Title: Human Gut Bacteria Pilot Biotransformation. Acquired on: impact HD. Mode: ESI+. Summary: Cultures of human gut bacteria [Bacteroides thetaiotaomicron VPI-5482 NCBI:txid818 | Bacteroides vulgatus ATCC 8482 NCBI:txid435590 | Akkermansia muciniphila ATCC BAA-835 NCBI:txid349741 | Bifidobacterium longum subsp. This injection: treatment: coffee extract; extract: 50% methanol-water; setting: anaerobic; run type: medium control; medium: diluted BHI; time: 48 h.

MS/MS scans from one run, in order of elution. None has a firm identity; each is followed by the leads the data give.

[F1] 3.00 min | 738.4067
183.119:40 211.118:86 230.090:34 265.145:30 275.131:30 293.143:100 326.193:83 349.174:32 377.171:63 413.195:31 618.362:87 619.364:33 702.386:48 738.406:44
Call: Precursor loses 2 H2O to 702.386.

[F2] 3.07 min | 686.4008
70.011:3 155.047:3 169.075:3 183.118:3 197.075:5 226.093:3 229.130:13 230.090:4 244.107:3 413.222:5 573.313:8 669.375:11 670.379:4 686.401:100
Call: Precursor loses NH3 to 669.375.

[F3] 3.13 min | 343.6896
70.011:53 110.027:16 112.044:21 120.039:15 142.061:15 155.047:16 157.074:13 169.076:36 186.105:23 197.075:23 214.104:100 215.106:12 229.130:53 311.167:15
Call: Low-mass fragments fit 142.061 C5H8N3O2+.

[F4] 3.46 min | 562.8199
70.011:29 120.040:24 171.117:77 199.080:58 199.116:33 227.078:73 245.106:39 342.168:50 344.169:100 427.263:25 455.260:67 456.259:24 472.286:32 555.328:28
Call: Low-mass fragments fit 171.117 C13H15+.

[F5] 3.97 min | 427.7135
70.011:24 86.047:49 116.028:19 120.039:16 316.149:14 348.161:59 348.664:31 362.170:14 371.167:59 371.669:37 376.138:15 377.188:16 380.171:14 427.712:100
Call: Unassigned.

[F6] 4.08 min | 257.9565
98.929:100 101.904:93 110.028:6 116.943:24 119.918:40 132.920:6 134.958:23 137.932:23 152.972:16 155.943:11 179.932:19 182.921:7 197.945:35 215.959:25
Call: Likely inorganic or metal-containing ion. Estimated probability 0.80.

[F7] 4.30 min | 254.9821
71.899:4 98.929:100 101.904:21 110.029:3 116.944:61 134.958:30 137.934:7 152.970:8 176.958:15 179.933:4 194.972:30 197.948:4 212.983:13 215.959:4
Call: Likely inorganic or metal-containing ion. Estimated probability 0.80.

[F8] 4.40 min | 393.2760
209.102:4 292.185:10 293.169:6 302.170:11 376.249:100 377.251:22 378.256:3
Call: Precursor loses NH3 to 376.249. Formula candidates: C22H37N2O4+, score 0.67.

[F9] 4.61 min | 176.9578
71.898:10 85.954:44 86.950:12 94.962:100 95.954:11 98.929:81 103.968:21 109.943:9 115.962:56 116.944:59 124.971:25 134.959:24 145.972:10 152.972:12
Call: Likely inorganic or metal-containing ion. Estimated probability 0.80.

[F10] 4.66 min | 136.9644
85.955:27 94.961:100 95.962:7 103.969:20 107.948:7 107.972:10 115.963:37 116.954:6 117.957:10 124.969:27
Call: Likely inorganic or metal-containing ion. Estimated probability 0.80.

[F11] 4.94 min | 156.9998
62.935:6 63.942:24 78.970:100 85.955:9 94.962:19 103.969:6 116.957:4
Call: Likely inorganic or metal-containing ion. Estimated probability 0.80.

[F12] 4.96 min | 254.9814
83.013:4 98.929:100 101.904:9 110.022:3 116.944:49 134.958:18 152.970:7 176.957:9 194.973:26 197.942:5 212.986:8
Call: Likely inorganic or metal-containing ion. Estimated probability 0.80.

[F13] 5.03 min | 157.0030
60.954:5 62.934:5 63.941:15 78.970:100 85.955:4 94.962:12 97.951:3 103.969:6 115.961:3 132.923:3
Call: Likely inorganic or metal-containing ion. Estimated probability 0.80.

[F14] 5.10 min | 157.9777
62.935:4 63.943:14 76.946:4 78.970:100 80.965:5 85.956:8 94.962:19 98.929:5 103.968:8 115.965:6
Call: Likely inorganic or metal-containing ion. Estimated probability 0.80.

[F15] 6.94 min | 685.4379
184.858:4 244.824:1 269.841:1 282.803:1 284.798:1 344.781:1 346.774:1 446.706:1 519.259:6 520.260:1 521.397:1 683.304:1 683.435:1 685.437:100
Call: The ion is C42H63NaO4P+. This ion alone may not settle the call.

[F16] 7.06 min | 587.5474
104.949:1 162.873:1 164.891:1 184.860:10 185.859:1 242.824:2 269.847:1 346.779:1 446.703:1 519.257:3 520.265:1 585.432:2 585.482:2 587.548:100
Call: Likely inorganic or metal-containing ion. Estimated probability 0.80.

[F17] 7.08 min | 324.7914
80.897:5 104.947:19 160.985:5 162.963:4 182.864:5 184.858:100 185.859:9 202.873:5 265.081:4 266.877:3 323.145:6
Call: Likely inorganic or metal-containing ion. Estimated probability 0.80.

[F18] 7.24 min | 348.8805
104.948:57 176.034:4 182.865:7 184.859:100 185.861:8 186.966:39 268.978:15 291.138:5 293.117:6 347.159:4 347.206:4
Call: Likely inorganic or metal-containing ion. Estimated probability 0.80.

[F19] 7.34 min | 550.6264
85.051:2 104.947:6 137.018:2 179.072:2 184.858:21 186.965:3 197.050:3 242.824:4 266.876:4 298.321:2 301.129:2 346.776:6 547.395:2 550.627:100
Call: Likely inorganic or metal-containing ion. Estimated probability 0.80.

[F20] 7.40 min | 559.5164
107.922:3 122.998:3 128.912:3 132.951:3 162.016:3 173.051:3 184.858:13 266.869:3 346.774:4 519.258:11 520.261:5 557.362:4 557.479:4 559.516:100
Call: Likely inorganic or metal-containing ion. This scan alone may not settle the call. Estimated probability 0.78.

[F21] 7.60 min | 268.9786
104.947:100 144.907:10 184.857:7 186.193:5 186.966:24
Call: Likely inorganic or metal-containing ion. This scan alone may not settle the call. Estimated probability 0.77.

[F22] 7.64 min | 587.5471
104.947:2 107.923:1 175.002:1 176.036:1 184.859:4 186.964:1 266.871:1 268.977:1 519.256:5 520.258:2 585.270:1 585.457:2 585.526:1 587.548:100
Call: Likely inorganic or metal-containing ion. This scan alone may not settle the call. Estimated probability 0.78.

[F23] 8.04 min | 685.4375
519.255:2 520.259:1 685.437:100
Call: Best ion formula, uncertain: C42H63NaO4P+. This ion alone may not settle the call.

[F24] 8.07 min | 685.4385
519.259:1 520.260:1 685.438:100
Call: The ion is C42H63NaO4P+. This ion alone may not settle the call.

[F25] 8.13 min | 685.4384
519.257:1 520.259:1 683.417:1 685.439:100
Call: Best ion formula, uncertain: C42H63NaO4P+. This ion alone may not settle the call.

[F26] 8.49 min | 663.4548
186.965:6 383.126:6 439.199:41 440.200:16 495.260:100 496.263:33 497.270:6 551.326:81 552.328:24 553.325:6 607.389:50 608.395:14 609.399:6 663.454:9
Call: The ion is C42H64O4P+. This scan alone may not settle the call.

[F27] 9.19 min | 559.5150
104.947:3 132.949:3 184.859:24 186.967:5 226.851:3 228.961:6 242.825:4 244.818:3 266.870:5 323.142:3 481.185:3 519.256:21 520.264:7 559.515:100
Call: Likely inorganic or metal-containing ion. Estimated probability 0.80.

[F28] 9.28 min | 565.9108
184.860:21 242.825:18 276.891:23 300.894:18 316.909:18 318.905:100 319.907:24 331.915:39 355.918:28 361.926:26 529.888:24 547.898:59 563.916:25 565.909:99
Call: Likely inorganic or metal-containing ion. Estimated probability 0.80.

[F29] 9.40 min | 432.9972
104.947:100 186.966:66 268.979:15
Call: Likely inorganic or metal-containing ion. Estimated probability 0.80.
